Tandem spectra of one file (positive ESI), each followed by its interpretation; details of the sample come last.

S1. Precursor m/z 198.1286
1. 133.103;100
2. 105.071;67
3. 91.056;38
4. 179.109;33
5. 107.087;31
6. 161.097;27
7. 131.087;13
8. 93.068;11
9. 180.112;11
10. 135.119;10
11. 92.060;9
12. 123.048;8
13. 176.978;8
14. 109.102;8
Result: Ranked ion formulas (unconfirmed): C14H16N+ (58% of fragment height). The first would be C14H15N as [M+H]+. Under C14H16N+: peaks explained: 133.103 C10H13+, 131.087 C10H11+, 109.102 C8H13+, 107.087 C8H11+, 105.071 C8H9+, 91.056 C7H7+. RT 198 s.

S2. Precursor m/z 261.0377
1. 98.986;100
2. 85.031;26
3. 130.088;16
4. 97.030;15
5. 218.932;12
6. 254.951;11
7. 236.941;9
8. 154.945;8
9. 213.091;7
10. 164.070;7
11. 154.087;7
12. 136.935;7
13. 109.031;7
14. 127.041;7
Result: C6H14O9P+; most likely C6H13O9P as [M+H]+. No structure assigned. Estimated probability 0.73. RT 18 s.
Assigned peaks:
- 85.031 = C4H5O2+
- 97.030 = C5H5O2+
- 98.986 = H4O4P+
- 109.031 = C6H5O2+
- 127.041 = C6H7O3+
Ranked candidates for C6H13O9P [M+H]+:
- fructose 1-phosphate, O=C(COP(=O)(O)O)C(O)C(O)C(O)CO (10%)
- not listed (90%)

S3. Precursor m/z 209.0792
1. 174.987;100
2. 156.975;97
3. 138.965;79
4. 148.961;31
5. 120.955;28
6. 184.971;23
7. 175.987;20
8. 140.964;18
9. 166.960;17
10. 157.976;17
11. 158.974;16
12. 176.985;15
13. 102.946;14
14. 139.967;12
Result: Reads as inorganic or metal-containing ion. Estimated probability 0.80. RT 13 s.

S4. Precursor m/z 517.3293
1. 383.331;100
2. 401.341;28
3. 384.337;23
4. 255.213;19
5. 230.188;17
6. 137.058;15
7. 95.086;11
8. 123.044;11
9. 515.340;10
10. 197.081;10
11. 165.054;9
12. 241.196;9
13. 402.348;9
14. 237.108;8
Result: C27H50O7P+; most likely C27H49O7P as [M+H]+. No structure assigned. RT 321 s.

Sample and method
Source: Ceratotherium simum simum
Mass spectrometer: maXis
Study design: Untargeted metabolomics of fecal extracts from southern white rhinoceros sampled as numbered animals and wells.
Material: feces
Method: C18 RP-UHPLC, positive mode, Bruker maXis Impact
Extract: methanol
Project: SD Zoo - TheWilds - Maxis
